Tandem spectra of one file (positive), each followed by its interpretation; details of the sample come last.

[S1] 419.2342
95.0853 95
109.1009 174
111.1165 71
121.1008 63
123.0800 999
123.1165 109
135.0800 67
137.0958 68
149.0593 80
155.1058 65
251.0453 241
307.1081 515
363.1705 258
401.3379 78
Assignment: Losses from the precursor: C4H8 to 363.1705. Ion C24H36O4P+, likely [M+H]+ of C24H35O4P; structure open. A better scan would help confirm this. Estimated probability 0.77. RT = 1226 s

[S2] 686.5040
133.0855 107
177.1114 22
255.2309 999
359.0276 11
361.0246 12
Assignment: [M+NH4]+ of C34H68O12; a weak lead is CCCCCCCCCCCCCC(=O)OCCOCCOCCOCCOCCOCCOCCOCCOCCOCCO or something close to it. Class: Fatty Acyls. Estimated probability 0.51. RT = 1233 s.
Structure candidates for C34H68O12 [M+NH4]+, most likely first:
CCCCCCCCCCCCCC(=O)OCCOCCOCCOCCOCCOCCOCCOCCOCCOCCO 51%
not listed 49%

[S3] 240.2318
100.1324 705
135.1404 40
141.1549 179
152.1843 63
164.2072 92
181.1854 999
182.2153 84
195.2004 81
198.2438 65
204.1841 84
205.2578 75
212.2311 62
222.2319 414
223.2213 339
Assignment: Tentative composition C15H30NO+. A better scan would help confirm this. Some main peaks are unassigned, so the spectrum may be mixed. RT = 1239 s

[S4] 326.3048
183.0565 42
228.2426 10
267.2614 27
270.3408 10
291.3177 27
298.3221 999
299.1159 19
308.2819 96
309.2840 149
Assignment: Tentative composition C20H40NO2+. A better scan would help confirm this. Some main peaks are unassigned, so the spectrum may be mixed. RT = 1241 s

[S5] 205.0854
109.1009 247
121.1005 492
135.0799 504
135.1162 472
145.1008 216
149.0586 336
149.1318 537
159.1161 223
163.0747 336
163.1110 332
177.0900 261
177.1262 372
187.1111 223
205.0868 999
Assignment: Losses from the precursor: CO to 177.0900, C2H2O to 163.0747. Peaks explained: 163.0747 C10H11O2+, 149.0586 C9H9O2+, 135.0799 C9H11O+, 121.1005 C9H13+. Composition C12H13O3+; not identified further. Estimated probability 0.94. RT = 1241 s

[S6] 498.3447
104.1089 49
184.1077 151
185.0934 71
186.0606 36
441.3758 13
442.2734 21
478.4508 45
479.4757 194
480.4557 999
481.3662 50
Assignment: Tentative composition C24H51NO7P+. What was isolated is the M+2 isotope of that ion. RT = 1245 s

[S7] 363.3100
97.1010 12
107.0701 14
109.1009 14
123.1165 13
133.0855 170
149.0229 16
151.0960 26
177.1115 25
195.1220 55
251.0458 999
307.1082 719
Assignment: Tentative composition C20H43O5+. Some main peaks are unassigned, so the spectrum may be mixed. RT = 1259 s

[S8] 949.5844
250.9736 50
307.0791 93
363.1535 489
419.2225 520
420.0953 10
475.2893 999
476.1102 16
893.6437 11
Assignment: Tentative composition C56H87O8P2+. A better scan would help confirm this. Estimated probability 0.74. RT = 1268 s.
Structure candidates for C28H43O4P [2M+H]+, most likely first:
bis(2,4-ditert-butylphenyl) hydrogen phosphate, CC(C)(C)c1ccc(OP(=O)(O)Oc2ccc(C(C)(C)C)cc2C(C)(C)C)c(C(C)(C)C)c1 29%
bis(2,6-ditert-butylphenyl) hydrogen phosphate, CC(C)(C)c1cccc(C(C)(C)C)c1OP(=O)(O)Oc1c(C(C)(C)C)cccc1C(C)(C)C 3%
not listed 68%

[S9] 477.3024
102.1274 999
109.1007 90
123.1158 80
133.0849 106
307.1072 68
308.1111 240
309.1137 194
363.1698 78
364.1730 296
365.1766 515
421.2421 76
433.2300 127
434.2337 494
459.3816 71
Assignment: Low-mass fragments fit 109.1007 C8H13+, 102.1274 C6H16N+. RT = 1268 s

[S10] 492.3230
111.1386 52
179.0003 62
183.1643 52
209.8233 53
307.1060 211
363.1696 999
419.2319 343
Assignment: Ion C28H47NO4P+, likely [M+NH4]+ of C28H43O4P; structure open. Estimated probability 0.79. RT = 1273 s.
Structure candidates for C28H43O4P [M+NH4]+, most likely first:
bis(2,4-ditert-butylphenyl) hydrogen phosphate, CC(C)(C)c1ccc(OP(=O)(O)Oc2ccc(C(C)(C)C)cc2C(C)(C)C)c(C(C)(C)C)c1 44%
not listed 56%

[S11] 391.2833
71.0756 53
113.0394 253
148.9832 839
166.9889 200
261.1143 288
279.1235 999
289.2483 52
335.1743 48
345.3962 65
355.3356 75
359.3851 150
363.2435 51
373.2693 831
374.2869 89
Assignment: Tentative composition C24H39O4+. Some main peaks are unassigned, so the spectrum may be mixed. RT = 1284 s

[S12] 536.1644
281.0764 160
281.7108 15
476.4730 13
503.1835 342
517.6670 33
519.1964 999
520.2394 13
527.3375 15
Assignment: Likely siloxane background ion. A better scan would help confirm this. Estimated probability 0.93. RT = 1285 s

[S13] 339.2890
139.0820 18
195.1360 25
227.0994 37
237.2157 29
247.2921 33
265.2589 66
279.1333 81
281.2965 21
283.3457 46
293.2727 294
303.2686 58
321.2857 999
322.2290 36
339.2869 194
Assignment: Composition C21H39O3+; not identified further. A better scan would help confirm this. Some main peaks are unassigned, so the spectrum may be mixed. RT = 1294 s

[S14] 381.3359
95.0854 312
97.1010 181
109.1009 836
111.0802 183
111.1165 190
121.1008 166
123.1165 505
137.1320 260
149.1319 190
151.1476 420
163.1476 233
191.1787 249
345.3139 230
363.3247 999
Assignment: Losses from the precursor: H2O to 363.3247, 2 H2O to 345.3139. Ion C24H45O3+, likely [M+H]+ of C24H44O3; structure open. Estimated probability 0.81. RT = 1298 s

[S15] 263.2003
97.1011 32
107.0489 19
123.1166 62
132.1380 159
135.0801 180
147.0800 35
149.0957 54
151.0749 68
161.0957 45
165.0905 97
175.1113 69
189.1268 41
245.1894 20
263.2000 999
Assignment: Losses from the precursor: H2O to 245.1894. Assigned ions: 165.0905 C10H13O2+, 135.0801 C9H11O+. Ion C17H27O2+, likely [M+H]+ of C17H26O2; structure open. Estimated probability 0.76. RT = 1299 s

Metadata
Sample origin: Homo sapiens
Mass spectrometer: LTQ Orbitrap Velos
Preparation in this study: MPLEx chloroform/methanol extraction of cells, lipid (organic) phase dried; LC-MS/MS lipidomics in positive mode on a C18 HSS T3 column, LTQ Orbitrap Velos.
Study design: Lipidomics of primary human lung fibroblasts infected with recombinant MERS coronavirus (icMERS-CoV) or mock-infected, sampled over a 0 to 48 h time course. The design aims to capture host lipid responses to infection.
Material: primary lung fibroblasts
Time: 0 h
Treatment: mock infection (control)
Method: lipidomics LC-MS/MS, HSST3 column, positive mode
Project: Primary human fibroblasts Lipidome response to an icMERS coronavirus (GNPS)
